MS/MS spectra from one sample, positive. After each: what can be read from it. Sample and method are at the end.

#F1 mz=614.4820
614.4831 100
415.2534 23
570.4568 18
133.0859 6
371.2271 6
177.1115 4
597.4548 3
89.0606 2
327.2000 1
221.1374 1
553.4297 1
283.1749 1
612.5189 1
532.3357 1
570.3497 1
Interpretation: Tentatively CCCCCCCCCCCCCOCCOCCOCCOCCOCCOCCOCCOCCOCCO or a related isomer (C31H64O10, [M+NH4]+). Likely class: Organooxygen compounds. Estimated probability 0.54. RT 2.0 min.
Ranked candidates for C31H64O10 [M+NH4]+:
  0.54 CCCCCCCCCCCCCOCCOCCOCCOCCOCCOCCOCCOCCOCCO
  0.05 CC(C)CCCCCCCCCCOCCOCCOCCOCCOCCOCCOCCOCCOCCO
  0.41 other
Fragment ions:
  133.0859 = C6H13O3+
  177.1115 = C8H17O4+
  221.1374 = C10H21O5+
  327.2000 = C14H31O8+
  371.2271 = C16H35O9+
  415.2534 = C18H39O10+
  597.4548 = C31H65O10+ loss of NH3
  614.4831 = C31H68NO10+ precursor

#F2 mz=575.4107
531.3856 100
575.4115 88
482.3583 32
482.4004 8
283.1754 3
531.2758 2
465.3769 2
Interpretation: Tentative composition C29H60NaO9+. Another ion of the same compound would help confirm this. Estimated probability 0.69. RT 2.0 min.

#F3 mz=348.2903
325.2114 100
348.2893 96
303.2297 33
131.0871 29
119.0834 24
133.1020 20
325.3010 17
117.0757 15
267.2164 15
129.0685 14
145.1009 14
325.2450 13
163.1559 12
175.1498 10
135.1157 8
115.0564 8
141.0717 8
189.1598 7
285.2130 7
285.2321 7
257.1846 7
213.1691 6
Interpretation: Tentative composition C22H38NO2+. A better scan would help confirm this. Some main peaks are unassigned, so the spectrum may be mixed. RT 2.0 min.

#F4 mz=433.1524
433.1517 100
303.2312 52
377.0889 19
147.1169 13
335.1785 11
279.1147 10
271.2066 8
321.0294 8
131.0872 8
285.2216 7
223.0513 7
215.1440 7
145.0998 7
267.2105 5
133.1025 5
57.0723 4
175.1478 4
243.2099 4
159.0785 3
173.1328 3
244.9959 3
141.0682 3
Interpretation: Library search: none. No confident formula. Neutral losses: C4H8 to 377.0889. Fragments with one fitting formula: 173.1328 C13H17+, 147.1169 C11H15+. RT 2.1 min.

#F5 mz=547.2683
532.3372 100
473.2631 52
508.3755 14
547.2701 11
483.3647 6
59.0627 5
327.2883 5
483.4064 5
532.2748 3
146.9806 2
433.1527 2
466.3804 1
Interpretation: Tentative composition C25H45N2O7P2+. Another ion of the same compound would help confirm this. Some main peaks are unassigned, so the spectrum may be mixed. RT 2.1 min.

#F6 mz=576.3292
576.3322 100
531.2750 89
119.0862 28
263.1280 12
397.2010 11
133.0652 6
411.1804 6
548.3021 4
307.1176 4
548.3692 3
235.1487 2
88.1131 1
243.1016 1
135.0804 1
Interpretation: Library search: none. Formula candidates: C35H46NO6+, score 0.24. Fragments with one fitting formula: 119.0862 C9H11+. RT 2.1 min.

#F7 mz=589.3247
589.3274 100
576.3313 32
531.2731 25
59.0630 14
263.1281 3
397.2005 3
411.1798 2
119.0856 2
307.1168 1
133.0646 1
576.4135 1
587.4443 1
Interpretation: Tentative composition C35H45N2O6+. Another ion of the same compound would help confirm this. RT 2.1 min.

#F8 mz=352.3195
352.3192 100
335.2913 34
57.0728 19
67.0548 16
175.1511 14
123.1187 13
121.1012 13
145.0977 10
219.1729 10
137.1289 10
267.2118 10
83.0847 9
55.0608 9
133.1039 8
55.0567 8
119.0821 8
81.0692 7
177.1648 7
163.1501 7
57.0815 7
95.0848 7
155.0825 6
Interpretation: The ion is C22H42NO2+. RT 2.1 min.

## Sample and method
Sample origin: Homo sapiens
Material: plasma
Title: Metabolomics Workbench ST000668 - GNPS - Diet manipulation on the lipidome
Keywords: Metabolomics Workbench, ST000668, MS analysis
